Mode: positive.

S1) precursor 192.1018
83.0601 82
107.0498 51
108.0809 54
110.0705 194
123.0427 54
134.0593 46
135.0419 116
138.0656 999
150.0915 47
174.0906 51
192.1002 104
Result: Ion formula C11H14NO2+; adduct and structure open. This scan alone may not settle the call. Some main peaks are unassigned, so the spectrum may be mixed. Retention 157 s.

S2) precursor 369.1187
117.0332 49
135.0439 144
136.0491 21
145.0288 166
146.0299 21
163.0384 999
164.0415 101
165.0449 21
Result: Ion C17H21O9+, likely [M+H]+ of C17H20O9; structure open. Retention 179 s.
Candidates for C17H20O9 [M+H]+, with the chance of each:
30% Methyl chlorogenate, COC(=O)C1(O)CC(O)C(O)C(OC(=O)C=Cc2ccc(O)c(O)c2)C1
11% Methyl-4-O-caffeoylquinate, COC(=O)C1(O)CC(O)C(OC(=O)C=Cc2ccc(O)c(O)c2)C(O)C1
7% 3-O-caffeoyl-1-methylquinic acid, COC1(C(=O)O)CC(O)C(O)C(OC(=O)C=Cc2ccc(O)c(O)c2)C1
3% COC1(C(=O)O)CC(O)C(OC(=O)C=Cc2ccc(O)c(O)c2)C(O)C1
3% COC1(C(=O)O)CCC(OC(=O)C=Cc2ccc(O)c(O)c2)C(O)C1O
46% not listed
Peak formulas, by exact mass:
m/z 117.0332 C8H5O+
m/z 135.0439 C8H7O2+
m/z 163.0384 C9H7O3+

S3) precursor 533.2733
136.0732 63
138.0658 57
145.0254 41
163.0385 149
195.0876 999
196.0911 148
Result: Ion formula C25H37N6O7+; adduct and structure open. This scan alone may not settle the call. Retention 201 s.
Peak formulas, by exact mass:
m/z 138.0658 C6H8N3O+
m/z 163.0385 C9H7O3+
m/z 195.0876 C8H11N4O2+

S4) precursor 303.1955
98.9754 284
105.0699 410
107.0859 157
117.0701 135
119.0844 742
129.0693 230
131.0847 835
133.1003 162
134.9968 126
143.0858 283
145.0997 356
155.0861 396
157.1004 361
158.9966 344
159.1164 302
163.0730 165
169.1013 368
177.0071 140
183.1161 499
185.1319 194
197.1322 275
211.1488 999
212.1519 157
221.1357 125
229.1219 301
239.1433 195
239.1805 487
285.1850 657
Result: Ion formula C19H27O3+; adduct and structure open. Retention 223 s.
Peak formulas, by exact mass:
m/z 105.0699 C8H9+
m/z 107.0859 C8H11+
m/z 117.0701 C9H9+
m/z 119.0844 C9H11+
m/z 129.0693 C10H9+
m/z 131.0847 C10H11+
m/z 133.1003 C10H13+
m/z 143.0858 C11H11+
m/z 145.0997 C11H13+
m/z 157.1004 C12H13+
m/z 159.1164 C12H15+
m/z 169.1013 C13H13+
m/z 183.1161 C14H15+
m/z 185.1319 C14H17+
m/z 197.1322 C15H17+
m/z 229.1219 C15H17O2+ loss of C4H10O
m/z 239.1433 C17H19O+ loss of C2H8O2
m/z 285.1850 C19H25O2+ loss of H2O

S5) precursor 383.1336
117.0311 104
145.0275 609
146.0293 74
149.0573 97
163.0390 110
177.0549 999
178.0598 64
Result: [M+H]+ of C18H22O9; a weak lead is Methyl 3-O-feruloylquinate, COC(=O)C1(O)CC(O)C(O)C(OC(=O)C=Cc2ccc(O)c(OC)c2)C1 or something close to it. Retention 227 s.
Candidates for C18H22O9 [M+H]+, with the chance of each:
20% Methyl 3-O-feruloylquinate, COC(=O)C1(O)CC(O)C(O)C(OC(=O)C=Cc2ccc(O)c(OC)c2)C1
11% COC(=O)C1(O)CC(O)C(OC(=O)C=Cc2ccc(O)c(OC)c2)C(O)C1
69% not listed
Peak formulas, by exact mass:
m/z 145.0275 C9H5O2+
m/z 163.0390 C9H7O3+
m/z 177.0549 C10H9O3+

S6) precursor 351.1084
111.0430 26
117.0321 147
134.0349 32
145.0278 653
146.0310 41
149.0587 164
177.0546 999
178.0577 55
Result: Ion formula C17H19O8+; adduct and structure open. Retention 233 s.
Candidates, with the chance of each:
30% 3-O-Feruloylquinic acid, COc1cc(C=CC(=O)OC2CC(O)(C(=O)O)CC(O)C2O)ccc1O as [M+H-H2O]+
10% 3-Feruloyl-1,5-quinolactone, COc1cc(C=CC(=O)OC2CC3(O)CC(OC3=O)C2O)ccc1O as [M+H]+
8% 4-Feruloyl-1,5-quinolactone, COc1cc(C=CC(=O)OC2C(O)CC3(O)CC2OC3=O)ccc1O as [M+H]+
7% 4-Feruloylquinic acid, COc1cc(C=CC(=O)OC2C(O)CC(O)(C(=O)O)CC2O)ccc1O as [M+H-H2O]+
4% COc1cc(C=CC(=O)OC2CC(C(=O)O)=CC(O)C2O)ccc1O as [M+H]+
41% not listed
Peak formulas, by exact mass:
m/z 117.0321 C8H5O+
m/z 145.0278 C9H5O2+
m/z 149.0587 C9H9O2+
m/z 177.0546 C10H9O3+

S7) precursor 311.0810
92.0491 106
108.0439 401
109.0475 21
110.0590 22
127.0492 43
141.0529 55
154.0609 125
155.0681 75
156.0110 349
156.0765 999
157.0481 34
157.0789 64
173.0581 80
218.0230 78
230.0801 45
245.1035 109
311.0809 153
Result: Likely Sulfadimethoxine, COc1cc(NS(=O)(=O)c2ccc(N)cc2)nc(OC)n1 (C12H14N4O4S, [M+H]+). Likely class: Benzene and substituted derivatives. Retention 261 s.
Candidates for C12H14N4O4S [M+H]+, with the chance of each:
79% Sulfadimethoxine, COc1cc(NS(=O)(=O)c2ccc(N)cc2)nc(OC)n1
9% sulphamoprine, COc1cc(OC)nc(NS(=O)(=O)c2ccc(N)cc2)n1
5% Sulfadoxine, COc1ncnc(NS(=O)(=O)c2ccc(N)cc2)c1OC
7% not listed
Peak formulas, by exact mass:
m/z 92.0491 C6H6N+
m/z 108.0439 C6H6NO+
m/z 127.0492 C5H7N2O2+
m/z 154.0609 C6H8N3O2+
m/z 156.0110 C6H6NO2S+
m/z 156.0765 C6H10N3O2+
m/z 218.0230 C6H8N3O4S+ loss of C6H7N
m/z 245.1035 C12H13N4O2+ loss of H2O2S
m/z 311.0809 C12H15N4O4S+ precursor

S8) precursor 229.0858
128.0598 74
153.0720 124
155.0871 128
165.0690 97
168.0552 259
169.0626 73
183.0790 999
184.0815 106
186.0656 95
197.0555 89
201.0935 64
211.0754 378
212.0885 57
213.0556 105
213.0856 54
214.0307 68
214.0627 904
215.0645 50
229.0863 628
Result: Ion formula probably C14H13O3+. The call may need more than this one scan. Retention 263 s.
Candidates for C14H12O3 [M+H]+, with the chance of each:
12% Pannarol, Cc1cc(O)c2c(c1)oc1cc(O)cc(C)c12
3% 3,7-dimethyldibenzofuran-1,9-diol, Cc1cc(O)c2c(c1)oc1cc(C)cc(O)c12
85% not listed
Peak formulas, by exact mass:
m/z 165.0690 C13H9+ loss of CH2O2 + H2O
m/z 183.0790 C13H11O+ loss of CH2O2
m/z 211.0754 C14H11O2+ loss of H2O
m/z 214.0627 C13H10O3+•
m/z 229.0863 C14H13O3+ precursor

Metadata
Source given for the study: food metagenome
Mass spectrometer: maXis
Method: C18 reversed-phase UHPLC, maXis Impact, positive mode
Extract: ethanol
Material: coffee
Dataset: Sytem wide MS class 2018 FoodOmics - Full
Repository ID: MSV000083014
